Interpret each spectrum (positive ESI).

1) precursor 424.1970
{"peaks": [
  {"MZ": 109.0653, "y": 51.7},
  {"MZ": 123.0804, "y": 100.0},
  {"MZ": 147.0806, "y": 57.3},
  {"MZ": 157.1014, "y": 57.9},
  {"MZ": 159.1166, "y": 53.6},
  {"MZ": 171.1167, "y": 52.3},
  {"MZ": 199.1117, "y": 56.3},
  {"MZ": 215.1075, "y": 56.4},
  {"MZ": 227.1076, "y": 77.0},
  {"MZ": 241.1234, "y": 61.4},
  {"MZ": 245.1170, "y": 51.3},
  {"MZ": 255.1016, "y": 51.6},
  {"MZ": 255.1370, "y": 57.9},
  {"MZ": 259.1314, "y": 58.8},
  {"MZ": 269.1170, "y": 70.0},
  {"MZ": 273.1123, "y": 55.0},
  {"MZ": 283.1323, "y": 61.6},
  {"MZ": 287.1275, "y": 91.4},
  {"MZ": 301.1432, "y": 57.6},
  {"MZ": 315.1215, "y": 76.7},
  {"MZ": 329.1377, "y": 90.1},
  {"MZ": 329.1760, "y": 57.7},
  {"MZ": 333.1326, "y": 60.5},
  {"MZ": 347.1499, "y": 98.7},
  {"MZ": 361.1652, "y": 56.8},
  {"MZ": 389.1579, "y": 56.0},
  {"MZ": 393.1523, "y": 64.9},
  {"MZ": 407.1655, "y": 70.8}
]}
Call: Reads as calcium adduct ion (CaC15H37O9Na+). Estimated probability 0.51. Eluted at 7.1 min.

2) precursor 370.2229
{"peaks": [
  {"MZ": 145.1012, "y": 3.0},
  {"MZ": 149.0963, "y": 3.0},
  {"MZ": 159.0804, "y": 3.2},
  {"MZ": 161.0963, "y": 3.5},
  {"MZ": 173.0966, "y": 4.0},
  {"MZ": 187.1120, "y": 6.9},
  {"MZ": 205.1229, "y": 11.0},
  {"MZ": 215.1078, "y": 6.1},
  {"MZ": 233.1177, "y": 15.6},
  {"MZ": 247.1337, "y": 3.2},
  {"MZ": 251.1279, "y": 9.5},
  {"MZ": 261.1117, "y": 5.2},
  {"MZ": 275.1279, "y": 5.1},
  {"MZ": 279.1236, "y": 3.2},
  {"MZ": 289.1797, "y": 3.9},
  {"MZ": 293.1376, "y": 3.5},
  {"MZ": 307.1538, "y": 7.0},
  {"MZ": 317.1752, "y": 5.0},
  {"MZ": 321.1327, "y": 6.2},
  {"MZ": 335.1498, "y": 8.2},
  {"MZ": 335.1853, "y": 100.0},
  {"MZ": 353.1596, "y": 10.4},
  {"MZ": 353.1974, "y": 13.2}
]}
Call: No formula scored well. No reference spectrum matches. Eluted at 7.4 min.

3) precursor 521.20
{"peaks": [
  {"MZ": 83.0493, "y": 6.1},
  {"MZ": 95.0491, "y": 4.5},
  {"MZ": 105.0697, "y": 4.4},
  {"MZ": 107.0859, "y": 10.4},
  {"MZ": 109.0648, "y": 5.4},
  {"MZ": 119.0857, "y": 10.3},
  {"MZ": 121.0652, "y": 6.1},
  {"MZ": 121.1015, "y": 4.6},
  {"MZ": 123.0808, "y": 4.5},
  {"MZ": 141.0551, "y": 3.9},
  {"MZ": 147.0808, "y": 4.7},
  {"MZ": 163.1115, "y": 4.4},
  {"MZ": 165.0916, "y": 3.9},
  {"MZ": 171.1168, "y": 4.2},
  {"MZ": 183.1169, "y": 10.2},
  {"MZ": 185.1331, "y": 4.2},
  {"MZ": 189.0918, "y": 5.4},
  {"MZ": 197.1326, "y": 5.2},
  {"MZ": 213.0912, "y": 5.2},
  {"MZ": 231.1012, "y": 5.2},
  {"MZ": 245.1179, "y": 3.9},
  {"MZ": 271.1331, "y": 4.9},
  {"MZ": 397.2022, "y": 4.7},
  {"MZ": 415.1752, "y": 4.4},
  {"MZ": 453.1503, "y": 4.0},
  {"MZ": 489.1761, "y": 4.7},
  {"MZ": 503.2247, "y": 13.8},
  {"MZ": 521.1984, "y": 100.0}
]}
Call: Low-mass fragments fit 123.0808 C8H11O+, 121.1015 C9H13+, 121.0652 C8H9O+, 119.0857 C9H11+, 109.0648 C7H9O+, 107.0859 C8H11+, 95.0491 C6H7O+, 83.0493 C5H7O+. No formula scored well. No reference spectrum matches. Eluted at 7.6 min.

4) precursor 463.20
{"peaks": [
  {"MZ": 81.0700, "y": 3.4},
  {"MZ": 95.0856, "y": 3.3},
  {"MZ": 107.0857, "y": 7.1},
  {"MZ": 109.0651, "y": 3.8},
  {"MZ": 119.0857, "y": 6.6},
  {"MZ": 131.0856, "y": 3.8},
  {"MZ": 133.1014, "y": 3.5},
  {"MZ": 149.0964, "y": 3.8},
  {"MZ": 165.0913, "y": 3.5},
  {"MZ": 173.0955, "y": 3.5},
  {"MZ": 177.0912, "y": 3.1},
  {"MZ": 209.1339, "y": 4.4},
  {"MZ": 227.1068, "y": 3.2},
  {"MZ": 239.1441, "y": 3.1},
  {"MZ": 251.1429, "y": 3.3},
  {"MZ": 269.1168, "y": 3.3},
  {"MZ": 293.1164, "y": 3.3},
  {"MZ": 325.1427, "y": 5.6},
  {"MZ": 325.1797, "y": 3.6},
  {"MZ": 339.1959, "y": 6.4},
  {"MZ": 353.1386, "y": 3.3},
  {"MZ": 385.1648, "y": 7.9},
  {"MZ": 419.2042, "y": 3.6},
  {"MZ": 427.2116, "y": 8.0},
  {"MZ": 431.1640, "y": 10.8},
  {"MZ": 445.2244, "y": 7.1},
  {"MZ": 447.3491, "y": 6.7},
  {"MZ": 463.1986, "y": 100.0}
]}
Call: Low-mass fragments fit 165.0913 C10H13O2+, 149.0964 C10H13O+, 133.1014 C10H13+, 131.0856 C10H11+, 119.0857 C9H11+, 109.0651 C7H9O+, 107.0857 C8H11+, 81.0700 C6H9+. No formula scored well. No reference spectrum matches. Eluted at 8.2 min.

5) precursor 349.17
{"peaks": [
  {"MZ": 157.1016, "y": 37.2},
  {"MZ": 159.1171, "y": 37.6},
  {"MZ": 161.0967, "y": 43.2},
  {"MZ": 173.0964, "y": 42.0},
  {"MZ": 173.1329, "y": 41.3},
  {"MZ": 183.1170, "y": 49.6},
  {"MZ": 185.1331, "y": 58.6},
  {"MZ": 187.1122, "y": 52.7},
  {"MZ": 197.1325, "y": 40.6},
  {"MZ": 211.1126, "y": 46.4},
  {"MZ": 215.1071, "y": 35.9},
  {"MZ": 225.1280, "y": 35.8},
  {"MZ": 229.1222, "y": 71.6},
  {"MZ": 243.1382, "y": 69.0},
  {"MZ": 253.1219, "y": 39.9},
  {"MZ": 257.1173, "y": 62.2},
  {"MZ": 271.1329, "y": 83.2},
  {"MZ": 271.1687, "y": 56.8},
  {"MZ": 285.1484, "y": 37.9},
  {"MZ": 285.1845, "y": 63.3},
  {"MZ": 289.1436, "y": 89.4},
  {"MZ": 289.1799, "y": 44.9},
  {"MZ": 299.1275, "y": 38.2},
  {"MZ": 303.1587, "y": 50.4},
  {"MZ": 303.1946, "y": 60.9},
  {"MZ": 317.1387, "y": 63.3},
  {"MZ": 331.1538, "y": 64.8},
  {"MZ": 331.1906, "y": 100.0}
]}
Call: Reads as calcium adduct ion (CaC15H32NO3Cl+). Estimated probability 0.55. Eluted at 8.4 min.

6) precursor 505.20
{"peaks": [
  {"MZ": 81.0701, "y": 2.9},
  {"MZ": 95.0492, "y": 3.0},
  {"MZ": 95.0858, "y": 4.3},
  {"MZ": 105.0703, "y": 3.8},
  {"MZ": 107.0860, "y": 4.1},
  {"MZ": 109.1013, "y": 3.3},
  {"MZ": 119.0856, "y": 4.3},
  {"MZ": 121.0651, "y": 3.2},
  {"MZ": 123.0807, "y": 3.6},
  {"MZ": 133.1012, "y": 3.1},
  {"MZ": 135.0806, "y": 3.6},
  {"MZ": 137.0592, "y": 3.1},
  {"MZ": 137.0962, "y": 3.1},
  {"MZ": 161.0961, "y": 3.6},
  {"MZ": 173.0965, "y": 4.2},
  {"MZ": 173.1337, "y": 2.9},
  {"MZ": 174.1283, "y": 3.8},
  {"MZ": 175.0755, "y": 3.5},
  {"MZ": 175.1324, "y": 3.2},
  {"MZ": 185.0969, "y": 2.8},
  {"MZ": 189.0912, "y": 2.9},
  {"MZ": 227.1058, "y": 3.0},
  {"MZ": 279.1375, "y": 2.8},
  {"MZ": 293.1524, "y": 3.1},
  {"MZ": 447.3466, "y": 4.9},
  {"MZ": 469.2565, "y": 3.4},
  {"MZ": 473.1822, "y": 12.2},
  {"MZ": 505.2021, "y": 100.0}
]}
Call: Low-mass fragments fit 174.1283 C12H16N+, 135.0806 C9H11O+, 123.0807 C8H11O+, 119.0856 C9H11+, 109.1013 C8H13+, 107.0860 C8H11+, 105.0703 C8H9+, 95.0858 C7H11+. No formula scored well. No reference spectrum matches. Eluted at 8.5 min.

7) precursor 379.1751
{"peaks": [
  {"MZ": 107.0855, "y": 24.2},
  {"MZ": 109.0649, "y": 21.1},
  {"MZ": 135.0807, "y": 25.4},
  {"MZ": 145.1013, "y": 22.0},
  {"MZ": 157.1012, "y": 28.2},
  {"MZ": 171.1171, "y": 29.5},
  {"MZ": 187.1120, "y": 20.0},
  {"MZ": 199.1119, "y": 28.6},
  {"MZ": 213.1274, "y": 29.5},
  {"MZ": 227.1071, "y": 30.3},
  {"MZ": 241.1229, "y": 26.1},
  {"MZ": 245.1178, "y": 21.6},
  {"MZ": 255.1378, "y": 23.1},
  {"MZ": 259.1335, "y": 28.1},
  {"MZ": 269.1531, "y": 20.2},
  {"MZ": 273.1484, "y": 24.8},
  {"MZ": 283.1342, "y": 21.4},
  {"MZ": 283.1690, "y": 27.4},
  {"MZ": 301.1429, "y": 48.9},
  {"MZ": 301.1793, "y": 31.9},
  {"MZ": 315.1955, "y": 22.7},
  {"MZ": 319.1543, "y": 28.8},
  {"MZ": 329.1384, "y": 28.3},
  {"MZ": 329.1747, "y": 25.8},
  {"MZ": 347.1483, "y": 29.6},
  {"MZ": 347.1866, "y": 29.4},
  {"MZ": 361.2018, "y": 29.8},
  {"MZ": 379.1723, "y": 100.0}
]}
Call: Low-mass fragments fit 171.1171 C13H15+, 145.1013 C11H13+, 135.0807 C9H11O+, 109.0649 C7H9O+, 107.0855 C8H11+. No formula scored well. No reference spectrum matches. Eluted at 8.6 min.

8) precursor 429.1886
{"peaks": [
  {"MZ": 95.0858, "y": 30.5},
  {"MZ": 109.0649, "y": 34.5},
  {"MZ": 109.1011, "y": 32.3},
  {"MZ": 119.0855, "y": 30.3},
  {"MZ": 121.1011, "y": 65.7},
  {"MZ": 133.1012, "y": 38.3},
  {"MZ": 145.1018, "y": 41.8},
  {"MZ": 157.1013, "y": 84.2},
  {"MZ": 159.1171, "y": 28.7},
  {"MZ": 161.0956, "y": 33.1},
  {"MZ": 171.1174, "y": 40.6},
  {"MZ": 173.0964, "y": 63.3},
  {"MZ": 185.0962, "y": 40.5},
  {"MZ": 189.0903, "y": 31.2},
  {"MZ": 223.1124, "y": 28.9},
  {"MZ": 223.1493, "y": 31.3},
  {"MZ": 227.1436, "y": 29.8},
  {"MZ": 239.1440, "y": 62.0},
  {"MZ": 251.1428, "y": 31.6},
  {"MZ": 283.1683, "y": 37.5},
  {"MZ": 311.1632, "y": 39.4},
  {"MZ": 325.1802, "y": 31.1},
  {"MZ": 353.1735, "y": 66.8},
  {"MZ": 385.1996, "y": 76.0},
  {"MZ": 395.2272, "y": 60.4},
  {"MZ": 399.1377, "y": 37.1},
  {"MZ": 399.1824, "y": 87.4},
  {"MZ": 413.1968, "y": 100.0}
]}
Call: Low-mass fragments fit 171.1174 C13H15+, 145.1018 C11H13+, 133.1012 C10H13+, 121.1011 C9H13+, 119.0855 C9H11+, 109.1011 C8H13+, 109.0649 C7H9O+, 95.0858 C7H11+. No formula scored well. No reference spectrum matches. Eluted at 8.6 min.

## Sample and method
Source given for the study: environmental samples
Mass spectrometer: Q Exactive
Method: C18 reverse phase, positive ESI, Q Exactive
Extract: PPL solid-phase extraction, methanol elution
Material: seawater dissolved organic matter
Latitude and longitude as deposited: 34.85 N, 121.45 W
Study: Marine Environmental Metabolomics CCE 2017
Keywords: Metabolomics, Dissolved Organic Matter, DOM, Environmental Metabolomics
